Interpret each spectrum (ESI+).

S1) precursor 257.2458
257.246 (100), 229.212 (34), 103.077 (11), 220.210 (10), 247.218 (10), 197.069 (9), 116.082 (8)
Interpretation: Ion formula C16H33O2+; adduct and structure open. This scan alone may not settle the call. RT = 495 s

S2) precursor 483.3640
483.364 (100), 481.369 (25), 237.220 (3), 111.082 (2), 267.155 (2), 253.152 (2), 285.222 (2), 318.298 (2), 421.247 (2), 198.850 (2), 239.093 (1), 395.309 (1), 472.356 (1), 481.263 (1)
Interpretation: Best ion formula, uncertain: C28H51O6+. This scan alone may not settle the call. RT = 496 s

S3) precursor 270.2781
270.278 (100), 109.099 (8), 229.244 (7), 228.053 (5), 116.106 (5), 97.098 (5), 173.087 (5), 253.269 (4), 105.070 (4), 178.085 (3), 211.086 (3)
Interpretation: Best ion formula, uncertain: C17H36NO+. RT = 496 s

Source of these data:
Source: Homo sapiens
Instrument: maXis
Preparation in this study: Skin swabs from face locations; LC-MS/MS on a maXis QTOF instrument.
Run details: treatment: Colgate facial cleanser; time: day 14, 4 hours after use; material: facial skin swab
Project: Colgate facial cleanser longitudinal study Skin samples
